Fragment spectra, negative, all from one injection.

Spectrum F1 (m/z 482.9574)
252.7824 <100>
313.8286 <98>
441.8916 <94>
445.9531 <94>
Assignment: Reads as inorganic or metal-containing ion. Eluted at 7.4 min. CE 30.

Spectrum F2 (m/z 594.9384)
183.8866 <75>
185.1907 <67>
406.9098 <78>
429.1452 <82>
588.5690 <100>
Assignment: Reads as inorganic or metal-containing ion. Eluted at 7.5 min. CE 30.

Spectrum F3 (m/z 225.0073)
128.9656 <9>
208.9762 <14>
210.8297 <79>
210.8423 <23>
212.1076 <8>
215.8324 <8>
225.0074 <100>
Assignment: Reads as inorganic or metal-containing ion. The spectrum may be mixed. Eluted at 7.5 min. CE 30.

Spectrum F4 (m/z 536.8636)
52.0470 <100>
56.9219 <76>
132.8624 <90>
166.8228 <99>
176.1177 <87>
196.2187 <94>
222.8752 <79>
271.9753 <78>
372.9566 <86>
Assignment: Reads as inorganic or metal-containing ion. Eluted at 7.4 min. CE 30.

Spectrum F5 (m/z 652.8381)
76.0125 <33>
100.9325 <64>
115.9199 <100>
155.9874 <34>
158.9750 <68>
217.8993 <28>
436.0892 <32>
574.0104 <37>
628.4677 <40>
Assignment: Reads as inorganic or metal-containing ion. Eluted at 7.5 min. CE 30.

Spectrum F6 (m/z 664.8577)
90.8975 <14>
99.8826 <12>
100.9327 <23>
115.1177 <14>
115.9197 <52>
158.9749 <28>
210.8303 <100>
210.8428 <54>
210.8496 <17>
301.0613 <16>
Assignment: Reads as inorganic or metal-containing ion. Eluted at 7.5 min. CE 30.

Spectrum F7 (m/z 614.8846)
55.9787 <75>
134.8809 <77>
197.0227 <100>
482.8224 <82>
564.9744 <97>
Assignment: Reads as inorganic or metal-containing ion. Eluted at 7.6 min. CE 30.

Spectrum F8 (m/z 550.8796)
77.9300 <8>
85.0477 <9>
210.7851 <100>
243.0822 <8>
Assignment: Reads as inorganic or metal-containing ion. Eluted at 7.4 min. CE 30.

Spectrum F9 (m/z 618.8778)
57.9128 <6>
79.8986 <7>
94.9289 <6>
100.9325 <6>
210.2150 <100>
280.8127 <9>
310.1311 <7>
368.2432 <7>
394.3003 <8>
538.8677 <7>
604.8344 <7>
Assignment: Reads as inorganic or metal-containing ion. A better scan would help confirm this. Eluted at 7.6 min. CE 30.

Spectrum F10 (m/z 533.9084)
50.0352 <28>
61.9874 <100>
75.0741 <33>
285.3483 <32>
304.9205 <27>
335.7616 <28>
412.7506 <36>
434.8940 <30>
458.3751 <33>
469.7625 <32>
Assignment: Reads as inorganic or metal-containing ion. Eluted at 7.6 min. CE 30.

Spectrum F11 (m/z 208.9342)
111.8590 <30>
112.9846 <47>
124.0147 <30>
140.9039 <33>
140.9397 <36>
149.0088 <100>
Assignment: Reads as inorganic or metal-containing ion. Eluted at 7.4 min. CE 30.

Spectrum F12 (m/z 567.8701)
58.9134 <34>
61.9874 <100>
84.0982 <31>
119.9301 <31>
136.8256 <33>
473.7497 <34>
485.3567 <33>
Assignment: Reads as inorganic or metal-containing ion. Eluted at 7.6 min. CE 30.

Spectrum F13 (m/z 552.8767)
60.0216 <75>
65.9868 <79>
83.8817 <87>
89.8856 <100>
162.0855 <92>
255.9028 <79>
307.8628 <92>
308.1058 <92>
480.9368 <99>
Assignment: Reads as inorganic or metal-containing ion. Eluted at 7.6 min. CE 30.

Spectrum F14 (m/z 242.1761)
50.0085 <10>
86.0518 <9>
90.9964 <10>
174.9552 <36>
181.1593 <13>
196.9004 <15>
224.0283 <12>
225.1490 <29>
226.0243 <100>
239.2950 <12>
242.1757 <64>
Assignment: Ion formula probably C13H24NO3-. The call may need more than this one scan. Some main peaks are unassigned, so the spectrum may be mixed. Eluted at 7.5 min. CE 30.

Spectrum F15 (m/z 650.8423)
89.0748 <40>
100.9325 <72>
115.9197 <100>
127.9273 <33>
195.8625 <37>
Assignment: Reads as inorganic or metal-containing ion. Eluted at 7.5 min. CE 30.

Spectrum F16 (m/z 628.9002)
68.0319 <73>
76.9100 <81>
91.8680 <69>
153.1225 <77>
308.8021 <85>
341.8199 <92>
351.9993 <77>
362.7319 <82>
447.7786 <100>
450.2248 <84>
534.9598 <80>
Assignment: Reads as inorganic or metal-containing ion. Eluted at 7.7 min. CE 30.

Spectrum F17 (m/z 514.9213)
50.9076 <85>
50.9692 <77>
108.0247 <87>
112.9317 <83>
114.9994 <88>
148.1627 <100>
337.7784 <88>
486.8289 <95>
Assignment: Reads as inorganic or metal-containing ion. Eluted at 7.4 min. CE 30.

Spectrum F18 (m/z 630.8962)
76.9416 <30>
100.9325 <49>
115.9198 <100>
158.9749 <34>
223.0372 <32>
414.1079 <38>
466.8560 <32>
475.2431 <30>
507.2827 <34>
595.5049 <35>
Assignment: Reads as inorganic or metal-containing ion. Eluted at 7.5 min. CE 30.

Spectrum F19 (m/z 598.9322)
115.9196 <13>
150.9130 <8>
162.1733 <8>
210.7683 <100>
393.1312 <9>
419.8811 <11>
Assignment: Reads as inorganic or metal-containing ion. Eluted at 7.4 min. CE 30.

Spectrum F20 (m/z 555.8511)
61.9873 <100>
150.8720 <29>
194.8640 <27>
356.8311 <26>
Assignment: Reads as inorganic or metal-containing ion. Eluted at 7.6 min. CE 30.

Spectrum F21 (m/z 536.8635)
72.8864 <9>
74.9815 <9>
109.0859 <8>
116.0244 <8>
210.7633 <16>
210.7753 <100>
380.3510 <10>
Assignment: Reads as inorganic or metal-containing ion. Eluted at 7.6 min. CE 30.

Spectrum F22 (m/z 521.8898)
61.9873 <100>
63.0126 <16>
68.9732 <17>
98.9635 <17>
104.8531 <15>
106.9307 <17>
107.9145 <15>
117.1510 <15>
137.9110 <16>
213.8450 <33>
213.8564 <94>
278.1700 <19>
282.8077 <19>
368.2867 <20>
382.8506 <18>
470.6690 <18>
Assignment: Reads as inorganic or metal-containing ion. Eluted at 7.5 min. CE 30.

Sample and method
Mass spectrometer: Thermo Q Exactive HF-X Orbitrap
Study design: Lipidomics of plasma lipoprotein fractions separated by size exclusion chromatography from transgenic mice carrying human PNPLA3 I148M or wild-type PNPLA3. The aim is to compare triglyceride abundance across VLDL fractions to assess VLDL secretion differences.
Run type: pooled QC
Method: reversed phase C30, polarity switching
Sample: sample source: Plasma VLDL Fraction; chromatography: Reversed phase; Thermo Accucore C30 (150 x 2.1 mm, 2.6 µm); sec fraction: QC Pool
Project: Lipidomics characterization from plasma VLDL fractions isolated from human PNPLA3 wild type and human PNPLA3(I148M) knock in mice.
